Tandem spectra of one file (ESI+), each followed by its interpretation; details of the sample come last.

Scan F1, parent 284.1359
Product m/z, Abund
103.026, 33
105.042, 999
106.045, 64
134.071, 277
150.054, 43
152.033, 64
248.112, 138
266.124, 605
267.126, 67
Losses from the precursor: H2O to 266.124. Tentative formulas, best first: C11H18N5O4+ (score 0.73, explains 59%); C10H22NO8+ (score 0.27, explains 48%). If right, neutral C11H17N5O4, [M+H]+. Under C11H18N5O4+: assigned ions: 266.124 C11H16N5O3+, 134.071 C7H8N3+. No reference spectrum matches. RT = 28 s

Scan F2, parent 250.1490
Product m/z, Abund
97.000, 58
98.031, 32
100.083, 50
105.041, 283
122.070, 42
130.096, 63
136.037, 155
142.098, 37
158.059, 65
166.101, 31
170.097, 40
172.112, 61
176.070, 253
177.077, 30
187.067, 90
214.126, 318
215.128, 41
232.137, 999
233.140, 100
Losses from the precursor: H2O to 232.137. Tentative formulas, best first: C11H24NO3S+ (score 0.19, explains 38%). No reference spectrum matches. RT = 30 s

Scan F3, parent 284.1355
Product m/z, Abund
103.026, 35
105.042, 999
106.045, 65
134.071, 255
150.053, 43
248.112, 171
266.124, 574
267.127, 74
Losses from the precursor: H2O to 266.124. Tentative formulas, best first: C11H18N5O4+ (score 0.53, explains 63%); C10H22NO8+ (score 0.47, explains 50%). If right, neutral C11H17N5O4, [M+H]+. Under C11H18N5O4+: main product ions: 266.124 C11H16N5O3+, 134.071 C7H8N3+. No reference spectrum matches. RT = 33 s

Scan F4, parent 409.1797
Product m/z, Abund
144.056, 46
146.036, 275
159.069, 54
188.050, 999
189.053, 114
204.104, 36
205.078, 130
No confident formula. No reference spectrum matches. RT = 36 s

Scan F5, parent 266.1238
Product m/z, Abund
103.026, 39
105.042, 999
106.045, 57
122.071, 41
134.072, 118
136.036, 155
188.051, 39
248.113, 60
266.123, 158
Tentative formulas, best first: C10H20NO7+ (score 0.82, explains 50%). If right, neutral C10H19NO7, [M+H]+. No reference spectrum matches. RT = 38 s

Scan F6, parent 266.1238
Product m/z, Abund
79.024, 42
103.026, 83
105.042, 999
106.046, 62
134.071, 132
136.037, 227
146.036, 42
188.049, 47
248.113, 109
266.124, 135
Losses from the precursor: H2O to 248.113. Tentative formulas, best first: C10H20NO7+ (score 0.80, explains 48%). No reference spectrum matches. RT = 41 s

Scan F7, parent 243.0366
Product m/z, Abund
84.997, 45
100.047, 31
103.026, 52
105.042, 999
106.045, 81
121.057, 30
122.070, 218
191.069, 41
Tentative formulas, best first: C7H7N4O6+ (score 0.08, explains 37%). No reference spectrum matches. RT = 41 s

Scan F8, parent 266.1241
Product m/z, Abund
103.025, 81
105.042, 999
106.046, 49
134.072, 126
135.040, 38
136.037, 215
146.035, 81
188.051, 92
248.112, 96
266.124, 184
Tentative formulas, best first: C10H20NO7+ (score 0.68, explains 41%). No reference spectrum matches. RT = 42 s

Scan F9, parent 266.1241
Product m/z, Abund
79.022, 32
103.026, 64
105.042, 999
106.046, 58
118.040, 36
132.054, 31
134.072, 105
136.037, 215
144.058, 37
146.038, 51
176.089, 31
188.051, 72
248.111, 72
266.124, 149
Tentative formulas, best first: C10H20NO7+ (score 0.56, explains 38%). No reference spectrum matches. RT = 43 s

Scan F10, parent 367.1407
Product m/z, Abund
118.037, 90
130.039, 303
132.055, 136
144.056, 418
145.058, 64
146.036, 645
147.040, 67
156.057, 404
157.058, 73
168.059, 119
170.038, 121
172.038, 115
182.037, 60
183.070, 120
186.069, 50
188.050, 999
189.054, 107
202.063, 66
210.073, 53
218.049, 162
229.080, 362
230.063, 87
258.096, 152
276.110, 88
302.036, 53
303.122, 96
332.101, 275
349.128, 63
Small ions: 132.055 C7H6N3+, 130.039 C7H4N3+. No confident formula. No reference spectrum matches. RT = 45 s

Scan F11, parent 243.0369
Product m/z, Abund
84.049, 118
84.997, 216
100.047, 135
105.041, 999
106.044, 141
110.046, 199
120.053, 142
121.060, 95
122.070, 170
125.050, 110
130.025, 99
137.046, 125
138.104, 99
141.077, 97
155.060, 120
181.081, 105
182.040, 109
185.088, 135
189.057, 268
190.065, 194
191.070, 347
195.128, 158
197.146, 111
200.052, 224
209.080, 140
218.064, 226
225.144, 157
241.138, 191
No confident formula. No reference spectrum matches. RT = 45 s

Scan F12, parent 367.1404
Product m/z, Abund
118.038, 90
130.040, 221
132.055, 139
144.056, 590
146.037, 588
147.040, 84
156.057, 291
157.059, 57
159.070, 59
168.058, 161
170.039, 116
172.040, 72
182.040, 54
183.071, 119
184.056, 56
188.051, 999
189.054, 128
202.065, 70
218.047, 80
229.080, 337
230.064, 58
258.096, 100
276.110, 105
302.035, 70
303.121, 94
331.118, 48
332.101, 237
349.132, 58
Losses from the precursor: H2O + NH3 to 332.101. Small ions: 132.055 C7H6N3+, 130.040 C7H4N3+. No confident formula. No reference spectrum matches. RT = 47 s

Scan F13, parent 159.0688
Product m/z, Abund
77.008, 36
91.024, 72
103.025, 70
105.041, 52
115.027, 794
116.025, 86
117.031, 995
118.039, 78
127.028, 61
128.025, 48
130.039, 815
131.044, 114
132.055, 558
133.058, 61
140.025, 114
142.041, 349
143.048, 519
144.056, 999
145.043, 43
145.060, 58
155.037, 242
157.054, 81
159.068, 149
Losses from the precursor: NH3 to 142.041. No confident formula. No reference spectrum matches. RT = 49 s

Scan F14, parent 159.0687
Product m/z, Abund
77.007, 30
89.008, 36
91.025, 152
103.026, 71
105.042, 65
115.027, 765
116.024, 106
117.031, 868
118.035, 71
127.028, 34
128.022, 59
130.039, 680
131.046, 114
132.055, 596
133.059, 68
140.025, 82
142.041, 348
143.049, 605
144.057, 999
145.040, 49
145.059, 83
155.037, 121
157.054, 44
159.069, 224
Losses from the precursor: NH3 to 142.041. No confident formula. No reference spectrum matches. RT = 50 s

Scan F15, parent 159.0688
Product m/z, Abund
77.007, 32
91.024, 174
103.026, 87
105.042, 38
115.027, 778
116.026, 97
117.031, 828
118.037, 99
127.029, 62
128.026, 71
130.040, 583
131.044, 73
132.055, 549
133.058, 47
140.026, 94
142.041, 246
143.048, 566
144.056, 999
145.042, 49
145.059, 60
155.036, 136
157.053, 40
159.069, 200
No confident formula. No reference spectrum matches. RT = 52 s

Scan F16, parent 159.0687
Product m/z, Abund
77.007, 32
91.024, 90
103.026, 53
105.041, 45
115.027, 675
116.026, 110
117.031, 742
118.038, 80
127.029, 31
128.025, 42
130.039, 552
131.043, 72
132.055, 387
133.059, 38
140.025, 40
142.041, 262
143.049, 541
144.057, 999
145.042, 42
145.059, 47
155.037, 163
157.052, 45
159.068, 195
Losses from the precursor: NH3 to 142.041. No confident formula. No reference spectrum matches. RT = 55 s

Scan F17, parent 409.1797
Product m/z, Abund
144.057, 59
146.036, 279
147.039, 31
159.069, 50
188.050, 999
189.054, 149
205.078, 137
No confident formula. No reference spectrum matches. RT = 56 s

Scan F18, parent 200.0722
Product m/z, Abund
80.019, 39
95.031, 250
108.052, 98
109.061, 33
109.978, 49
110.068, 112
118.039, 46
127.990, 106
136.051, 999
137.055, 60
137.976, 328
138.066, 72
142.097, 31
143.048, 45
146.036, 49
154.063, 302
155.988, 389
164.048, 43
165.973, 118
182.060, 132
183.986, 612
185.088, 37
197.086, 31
Losses from the precursor: H2O to 182.060. Small ions: 138.066 C6H8N3O+. No confident formula. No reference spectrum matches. RT = 57 s

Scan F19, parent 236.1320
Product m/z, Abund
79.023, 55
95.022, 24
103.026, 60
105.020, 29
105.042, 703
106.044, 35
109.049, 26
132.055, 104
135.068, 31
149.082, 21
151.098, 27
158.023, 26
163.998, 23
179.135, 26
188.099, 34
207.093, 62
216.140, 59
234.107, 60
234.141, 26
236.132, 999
Tentative formulas, best first: C10H22NO3S+ (score 0.50, explains 37%). If right, neutral C10H21NO3S, [M+H]+. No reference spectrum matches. RT = 58 s

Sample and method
Organism or sample type: Xerocomus spadiceus
Instrument: impact HD
Study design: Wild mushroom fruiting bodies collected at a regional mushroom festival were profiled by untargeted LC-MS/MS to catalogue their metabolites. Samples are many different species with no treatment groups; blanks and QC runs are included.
Extract: methanol
Setting: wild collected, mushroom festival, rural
Material: mushroom fruiting body tissue
Dataset: Mount Pisgah Mushrooms 2019 Samples
